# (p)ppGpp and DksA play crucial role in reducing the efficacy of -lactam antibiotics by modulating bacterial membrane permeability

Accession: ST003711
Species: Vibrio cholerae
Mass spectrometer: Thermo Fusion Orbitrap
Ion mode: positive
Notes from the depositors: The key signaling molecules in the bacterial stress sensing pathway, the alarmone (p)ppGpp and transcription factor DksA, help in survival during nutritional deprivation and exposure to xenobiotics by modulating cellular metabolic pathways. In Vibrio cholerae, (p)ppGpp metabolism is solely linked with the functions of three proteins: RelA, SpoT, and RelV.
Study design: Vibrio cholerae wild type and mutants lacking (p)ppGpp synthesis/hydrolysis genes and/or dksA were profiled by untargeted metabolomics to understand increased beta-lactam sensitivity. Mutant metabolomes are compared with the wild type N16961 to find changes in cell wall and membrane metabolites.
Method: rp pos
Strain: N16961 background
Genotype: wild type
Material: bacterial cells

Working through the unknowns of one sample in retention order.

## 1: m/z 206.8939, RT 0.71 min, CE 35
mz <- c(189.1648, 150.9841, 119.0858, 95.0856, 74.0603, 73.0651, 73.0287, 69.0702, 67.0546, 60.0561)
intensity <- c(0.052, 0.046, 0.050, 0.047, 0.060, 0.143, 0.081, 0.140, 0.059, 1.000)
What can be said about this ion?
Likely salt cluster ion: CHO2Cl2Na4+. A better scan would help confirm this. The spectrum may be mixed.

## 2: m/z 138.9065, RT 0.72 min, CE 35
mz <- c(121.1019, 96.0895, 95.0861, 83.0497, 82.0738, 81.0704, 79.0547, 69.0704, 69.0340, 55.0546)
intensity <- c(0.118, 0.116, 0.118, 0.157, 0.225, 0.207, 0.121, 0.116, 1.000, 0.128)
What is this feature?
No formula scored well. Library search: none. The spectrum may be mixed.

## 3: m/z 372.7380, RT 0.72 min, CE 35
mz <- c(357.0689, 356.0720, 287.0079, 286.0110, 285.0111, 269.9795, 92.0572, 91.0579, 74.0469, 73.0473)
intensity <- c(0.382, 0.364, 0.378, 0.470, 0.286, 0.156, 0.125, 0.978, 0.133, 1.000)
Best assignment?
Reads as inorganic or metal-containing ion. A better scan would help confirm this. The spectrum may be mixed.

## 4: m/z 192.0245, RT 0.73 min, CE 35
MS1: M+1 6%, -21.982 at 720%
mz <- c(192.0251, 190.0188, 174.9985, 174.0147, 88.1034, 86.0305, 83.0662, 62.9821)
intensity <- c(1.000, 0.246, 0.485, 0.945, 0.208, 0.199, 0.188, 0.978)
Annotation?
Mass differences fit NH3 to 174.9985, H2O to 174.0147, C5H7NO3 to 62.9821. No formula scored well. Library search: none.

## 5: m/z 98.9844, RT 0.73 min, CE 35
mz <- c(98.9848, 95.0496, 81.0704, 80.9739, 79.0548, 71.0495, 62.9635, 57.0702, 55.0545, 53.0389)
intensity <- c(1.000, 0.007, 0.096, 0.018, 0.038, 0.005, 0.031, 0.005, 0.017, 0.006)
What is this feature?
Composition H4O4P+; not identified further. Possibly formed in the source.

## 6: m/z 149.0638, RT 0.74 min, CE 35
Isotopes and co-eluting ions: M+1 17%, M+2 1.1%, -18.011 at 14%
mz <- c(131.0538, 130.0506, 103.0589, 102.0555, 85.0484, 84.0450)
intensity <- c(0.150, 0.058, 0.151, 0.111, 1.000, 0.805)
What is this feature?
Composition C5H10NO4+; not identified further. What was isolated is the M+1 isotope of that ion.

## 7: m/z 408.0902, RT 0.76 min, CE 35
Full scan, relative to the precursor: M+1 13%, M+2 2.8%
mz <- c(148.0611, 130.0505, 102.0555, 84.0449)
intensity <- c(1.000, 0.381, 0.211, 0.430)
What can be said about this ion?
Fragments with one fitting formula: 130.0505 C5H8NO3+, 102.0555 C4H8NO2+, 84.0449 C4H6NO+. Tentative formulas, best first: C11H23NO13P+ (82% of fragment height); C22H18NO5S+ (82% of fragment height). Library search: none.

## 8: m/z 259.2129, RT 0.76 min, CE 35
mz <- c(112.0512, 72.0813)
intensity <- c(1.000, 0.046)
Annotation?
Ion C12H27N4O2+, likely [M+H]+ of C12H26N4O2; structure open. Class: Carboxylic acids and derivatives. A better scan would help confirm this. The spectrum may be mixed.
Peaks: m/z 112.0512 C4H6N3O+ (loss of C8H21NO); m/z 72.0813 C4H10N+ (loss of C8H17N3O2)
Chance of each structure for C12H26N4O2 [M+H]+: CC(=O)NC(CCCCN)C(=O)NCCCCN (in silico) 17%; not listed 83%

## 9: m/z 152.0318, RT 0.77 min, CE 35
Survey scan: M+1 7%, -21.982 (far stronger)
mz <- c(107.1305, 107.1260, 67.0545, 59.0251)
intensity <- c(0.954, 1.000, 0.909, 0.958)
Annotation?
Best ion formula, uncertain: C5H7NNaO3+. This ion alone may not settle the call.

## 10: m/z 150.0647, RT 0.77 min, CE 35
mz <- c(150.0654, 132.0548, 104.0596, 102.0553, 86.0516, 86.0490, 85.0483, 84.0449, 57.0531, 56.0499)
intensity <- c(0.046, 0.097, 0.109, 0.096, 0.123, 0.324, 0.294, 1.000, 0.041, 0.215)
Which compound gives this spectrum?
Mass differences fit CH2O2 to 104.0596, CH2O2 + H2O to 86.0490. Fragments with one fitting formula: 102.0553 C4H8NO2+, 84.0449 C4H6NO+, 56.0499 C3H6N+. No formula scored well. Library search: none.

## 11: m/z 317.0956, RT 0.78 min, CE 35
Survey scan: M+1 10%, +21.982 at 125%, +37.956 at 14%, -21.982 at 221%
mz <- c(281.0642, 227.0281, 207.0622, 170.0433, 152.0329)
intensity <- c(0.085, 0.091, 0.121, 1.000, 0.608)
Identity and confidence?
Best ion formula, uncertain: C10H18N2NaO8+.
Peaks: m/z 227.0281 C6H8N2NaO6+ (loss of C4H10O2); m/z 207.0622 C6H11N2O6+ (loss of C4H7NaO2); m/z 170.0433 C5H9NNaO4+ (loss of C5H9NO4); m/z 152.0329 C5H7NNaO3+ (loss of C5H11NO5)

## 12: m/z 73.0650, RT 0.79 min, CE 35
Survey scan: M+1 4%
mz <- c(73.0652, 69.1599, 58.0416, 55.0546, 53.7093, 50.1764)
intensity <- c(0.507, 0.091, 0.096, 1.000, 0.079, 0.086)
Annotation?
Ion C4H9O+, likely [M+H]+ of C4H8O; structure open. Class: Organooxygen compounds.
Peaks: m/z 73.0652 precursor; m/z 55.0546 C4H7+ (loss of H2O)
Chance of each structure for C4H8O [M+H]+: Butanone, CCC(C)=O 47%; 2-methylpropanal, CC(C)C=O 11%; not listed 42%

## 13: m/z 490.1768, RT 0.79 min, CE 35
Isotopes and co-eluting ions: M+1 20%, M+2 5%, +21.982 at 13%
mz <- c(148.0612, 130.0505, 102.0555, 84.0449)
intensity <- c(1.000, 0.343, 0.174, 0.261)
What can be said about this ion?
Likely magnesium adduct ion: MgC17H30N4O11+.

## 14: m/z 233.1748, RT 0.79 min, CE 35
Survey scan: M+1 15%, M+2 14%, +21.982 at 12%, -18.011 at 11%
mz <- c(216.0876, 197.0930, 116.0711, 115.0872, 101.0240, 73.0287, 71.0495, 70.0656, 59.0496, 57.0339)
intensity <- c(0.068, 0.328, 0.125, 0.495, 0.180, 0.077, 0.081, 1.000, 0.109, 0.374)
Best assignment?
Fragments with one fitting formula: 73.0287 C3H5O2+, 71.0495 C4H7O+, 70.0656 C4H8N+, 59.0496 C3H7O+, 57.0339 C3H5O+. No formula scored well. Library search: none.

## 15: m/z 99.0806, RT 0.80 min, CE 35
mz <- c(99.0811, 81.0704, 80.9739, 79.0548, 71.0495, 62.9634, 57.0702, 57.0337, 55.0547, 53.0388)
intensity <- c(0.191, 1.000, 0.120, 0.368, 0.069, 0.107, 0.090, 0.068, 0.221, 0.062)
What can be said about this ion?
Ion C6H11O+, likely [M+H]+ of C6H10O; structure open. The spectrum may be mixed.
Peaks: m/z 99.0811 precursor; m/z 81.0704 C6H9+ (loss of H2O); m/z 71.0495 C4H7O+ (loss of C2H4); m/z 57.0702 C4H9+ (loss of C2H2O); m/z 57.0337 C3H5O+ (loss of C3H6); m/z 55.0547 C4H7+ (loss of C2H4O); m/z 53.0388 C4H5+ (loss of C2H6O)
Chance of each structure for C6H10O [M+H]+: Cyclohexanone, O=C1CCCCC1 21%; 3-methylcyclopentanone, CC1CCC(=O)C1 8%; 4-hexen-3-one, CC=CC(=O)CC 7%; not listed 64%

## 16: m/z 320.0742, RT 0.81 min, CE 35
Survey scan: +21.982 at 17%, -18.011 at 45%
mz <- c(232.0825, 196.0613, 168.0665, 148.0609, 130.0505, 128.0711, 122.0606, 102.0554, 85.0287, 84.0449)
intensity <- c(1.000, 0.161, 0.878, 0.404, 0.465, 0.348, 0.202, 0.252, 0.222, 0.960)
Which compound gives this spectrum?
Fragments with one fitting formula: 168.0665 C8H10NO3+, 130.0505 C5H8NO3+, 128.0711 C6H10NO2+, 122.0606 C7H8NO+, 102.0554 C4H8NO2+, 85.0287 C4H5O2+, 84.0449 C4H6NO+. Tentative formulas, best first: C10H19KNO8+ (88% of fragment height). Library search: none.

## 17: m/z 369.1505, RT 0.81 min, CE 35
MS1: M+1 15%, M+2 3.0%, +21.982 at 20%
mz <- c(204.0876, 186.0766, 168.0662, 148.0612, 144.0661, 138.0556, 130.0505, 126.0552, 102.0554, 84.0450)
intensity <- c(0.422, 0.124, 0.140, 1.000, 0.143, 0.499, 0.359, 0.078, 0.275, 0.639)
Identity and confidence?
Best ion formula, uncertain: C13H25N2O10+.
Peaks: m/z 204.0876 C8H14NO5+ (loss of C5H11NO5); m/z 186.0766 C8H12NO4+ (loss of C5H13NO6); m/z 168.0662 C8H10NO3+; m/z 148.0612 C5H10NO4+; m/z 144.0661 C6H10NO3+; m/z 138.0556 C7H8NO2+; m/z 130.0505 C5H8NO3+; m/z 126.0552 C6H8NO2+; m/z 102.0554 C4H8NO2+; m/z 84.0450 C4H6NO+

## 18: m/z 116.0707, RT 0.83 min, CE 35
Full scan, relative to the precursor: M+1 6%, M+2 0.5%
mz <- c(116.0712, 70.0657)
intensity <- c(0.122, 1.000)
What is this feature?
Likely Proline, O=C(O)C1CCCN1 (C5H9NO2, [M+H]+). Class: Carboxylic acids and derivatives. A better scan would help confirm this.
Peaks: m/z 116.0712 precursor; m/z 70.0657 C4H8N+ pyrrolinium (proline/pyrrolidine immonium)
Chance of each structure for C5H9NO2 [M+H]+: Proline, O=C(O)C1CCCN1 85%; not listed 15%

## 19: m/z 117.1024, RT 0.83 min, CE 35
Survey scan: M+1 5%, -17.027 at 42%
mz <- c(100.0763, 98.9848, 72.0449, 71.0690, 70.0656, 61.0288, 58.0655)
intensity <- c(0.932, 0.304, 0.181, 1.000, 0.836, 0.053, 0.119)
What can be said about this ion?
Composition C5H13N2O+; not identified further. Class: Carboxylic acids and derivatives.
Peaks: m/z 100.0763 C5H10NO+ (loss of NH3); m/z 72.0449 C3H6NO+ (loss of C2H7N); m/z 70.0656 C4H8N+ (loss of CH5NO); m/z 58.0655 C3H8N+ (loss of C2H5NO)

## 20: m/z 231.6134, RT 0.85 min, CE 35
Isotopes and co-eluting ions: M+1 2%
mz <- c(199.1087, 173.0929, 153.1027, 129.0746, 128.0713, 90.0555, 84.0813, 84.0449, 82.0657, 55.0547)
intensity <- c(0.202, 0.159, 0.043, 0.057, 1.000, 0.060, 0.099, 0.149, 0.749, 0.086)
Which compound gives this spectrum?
No formula scored well. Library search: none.

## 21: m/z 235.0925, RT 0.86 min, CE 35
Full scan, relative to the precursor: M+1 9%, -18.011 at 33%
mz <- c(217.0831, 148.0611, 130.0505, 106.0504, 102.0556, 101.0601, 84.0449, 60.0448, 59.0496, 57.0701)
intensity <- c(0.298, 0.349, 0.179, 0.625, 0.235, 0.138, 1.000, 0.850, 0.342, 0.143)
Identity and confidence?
[M+H]+ of C8H14N2O6; a weak lead is H-glu-ser-oh, NC(CCC(=O)O)C(=O)NC(CO)C(=O)O or something close to it. Class: Carboxylic acids and derivatives.
Peaks: m/z 217.0831 C8H13N2O5+ (loss of H2O); m/z 148.0611 C5H10NO4+ (loss of C3H5NO2); m/z 130.0505 C5H8NO3+ (loss of C3H7NO3); m/z 106.0504 C3H8NO3+ (loss of C5H7NO3); m/z 102.0556 C4H8NO2+ (loss of C4H7NO4); m/z 101.0601 C5H9O2+ (loss of C3H6N2O4); m/z 84.0449 C4H6NO+ (loss of C4H9NO5); m/z 60.0448 C2H6NO+ (loss of C6H9NO5); m/z 59.0496 C3H7O+ (loss of C5H8N2O5); m/z 57.0701 C4H9+ (loss of C4H6N2O6)
Chance of each structure for C8H14N2O6 [M+H]+: H-glu-ser-oh, NC(CCC(=O)O)C(=O)NC(CO)C(=O)O 68%; NC(CCC(=O)NC(CO)C(=O)O)C(=O)O 3%; not listed 29%

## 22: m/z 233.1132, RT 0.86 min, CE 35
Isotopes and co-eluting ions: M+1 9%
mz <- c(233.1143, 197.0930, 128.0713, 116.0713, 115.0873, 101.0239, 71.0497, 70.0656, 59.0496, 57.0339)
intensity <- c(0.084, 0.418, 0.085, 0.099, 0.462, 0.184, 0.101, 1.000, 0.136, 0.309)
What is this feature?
Likely N2-Succinyl-ornithine, NCCCC(NC(=O)CCC(=O)O)C(=O)O (C9H16N2O5, [M+H]+). Class: Carboxylic acids and derivatives.
Peaks: m/z 233.1143 precursor; m/z 197.0930 C9H13N2O3+ (loss of 2 H2O); m/z 128.0713 C6H10NO2+ (loss of C3H7NO3); m/z 116.0713 C5H10NO2+ (piece *C(CCCN)C(=O)O); m/z 115.0873 C5H11N2O+ (loss of C4H6O4); m/z 101.0239 C4H5O3+ (piece *C(=O)CCC(=O)O); m/z 71.0497 C4H7O+ (loss of C5H10N2O4); m/z 70.0656 C4H8N+ (loss of C5H9NO5); m/z 59.0496 C3H7O+ (loss of C6H10N2O4); m/z 57.0339 C3H5O+ (loss of C6H12N2O4)
Chance of each structure for C9H16N2O5 [M+H]+: N2-Succinyl-ornithine, NCCCC(NC(=O)CCC(=O)O)C(=O)O 74%; not listed 26%

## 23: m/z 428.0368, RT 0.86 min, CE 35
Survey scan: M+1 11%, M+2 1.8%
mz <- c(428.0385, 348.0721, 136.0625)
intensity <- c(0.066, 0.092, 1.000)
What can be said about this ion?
[M+H]+ of C10H15N5O10P2; best candidate, uncertain: Adenosine 5'-diphosphate, Nc1ncnc2c1ncn2C1OC(COP(=O)(O)OP(=O)(O)O)C(O)C1O. Class: Purine nucleotides.
Peaks: m/z 428.0385 precursor; m/z 348.0721 C10H15N5O7P+ (loss of HPO3); m/z 136.0625 C5H6N5+
Chance of each structure for C10H15N5O10P2 [M+H]+: Adenosine 5'-diphosphate, Nc1ncnc2c1ncn2C1OC(COP(=O)(O)OP(=O)(O)O)C(O)C1O 69%; Adenosine 3',5'-diphosphate, Nc1ncnc2c1ncn2C1OC(COP(=O)(O)O)C(OP(=O)(O)O)C1O 5%; not listed 26%

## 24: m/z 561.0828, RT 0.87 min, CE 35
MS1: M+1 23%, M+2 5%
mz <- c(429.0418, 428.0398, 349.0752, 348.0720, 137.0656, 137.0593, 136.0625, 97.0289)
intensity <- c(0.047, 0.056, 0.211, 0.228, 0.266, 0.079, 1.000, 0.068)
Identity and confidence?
Adenosine 5'-diphosphoribose, Nc1ncnc2c1ncn2C1OC(COP(=O)(O)OP(=O)(O)OCC(O)C(O)C(O)C=O)C(O)C1O or a close isomer (C15H23N5O14P2, [M+H]+). Class: Purine nucleotides. What was isolated is the M+1 isotope of that ion.

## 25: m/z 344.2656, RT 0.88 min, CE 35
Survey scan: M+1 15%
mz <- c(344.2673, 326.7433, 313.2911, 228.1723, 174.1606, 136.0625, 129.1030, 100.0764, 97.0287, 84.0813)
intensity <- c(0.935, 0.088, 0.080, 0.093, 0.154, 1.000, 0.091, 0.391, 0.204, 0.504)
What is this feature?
Tentative formulas, best first: C16H34N5O3+ (82% of fragment height). Top candidate: [M+H]+ of C16H33N5O3. Assuming C16H34N5O3+: peaks explained: 228.1723 C11H22N3O2+, 174.1606 C8H20N3O+, 136.0625 C5H6N5+, 129.1030 C6H13N2O+, 100.0764 C5H10NO+, 97.0287 C5H5O2+, 84.0813 C5H10N+. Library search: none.

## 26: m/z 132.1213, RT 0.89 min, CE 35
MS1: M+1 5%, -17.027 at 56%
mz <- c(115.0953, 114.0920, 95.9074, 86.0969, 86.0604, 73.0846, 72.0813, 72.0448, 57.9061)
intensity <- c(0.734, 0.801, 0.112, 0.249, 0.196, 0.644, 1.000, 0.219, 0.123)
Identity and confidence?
[M+H]+ of C6H14N2O: N-acetylputrescine, CC(=O)NCCCCN. Class: Carboximidic acids and derivatives. What was isolated is the M+1 isotope of that ion.

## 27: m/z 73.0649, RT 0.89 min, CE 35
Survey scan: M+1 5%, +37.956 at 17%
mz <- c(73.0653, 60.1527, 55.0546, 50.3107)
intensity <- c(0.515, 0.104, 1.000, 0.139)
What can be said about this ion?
Ion C4H9O+, likely [M+H]+ of C4H8O; structure open. Class: Organooxygen compounds. A better scan would help confirm this.
Peaks: m/z 73.0653 precursor; m/z 55.0546 C4H7+ (loss of H2O)
Chance of each structure for C4H8O [M+H]+: Butanone, CCC(C)=O 42%; 2-methylpropanal, CC(C)C=O 10%; not listed 48%

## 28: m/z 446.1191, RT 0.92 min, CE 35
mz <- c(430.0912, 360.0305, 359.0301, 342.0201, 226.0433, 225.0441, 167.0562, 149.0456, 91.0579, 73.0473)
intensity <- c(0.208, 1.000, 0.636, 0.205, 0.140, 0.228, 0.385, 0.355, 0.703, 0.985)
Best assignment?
Reads as siloxane background ion.

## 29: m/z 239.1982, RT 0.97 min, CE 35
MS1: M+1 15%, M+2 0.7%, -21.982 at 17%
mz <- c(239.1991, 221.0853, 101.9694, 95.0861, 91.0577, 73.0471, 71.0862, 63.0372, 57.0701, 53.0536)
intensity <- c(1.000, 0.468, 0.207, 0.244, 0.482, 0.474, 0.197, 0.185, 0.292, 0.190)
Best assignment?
Reads as siloxane background ion.

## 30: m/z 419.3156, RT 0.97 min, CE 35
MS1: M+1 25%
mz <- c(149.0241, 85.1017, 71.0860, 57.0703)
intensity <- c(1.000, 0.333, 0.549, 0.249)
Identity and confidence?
Tentative formulas, best first: C26H43O4+ (62% of fragment height). Top candidate: [M+H]+ of C26H42O4. Assuming C26H43O4+: fragments: 149.0241 C8H5O3+, 85.1017 C6H13+, 71.0860 C5H11+, 57.0703 C4H9+. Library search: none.
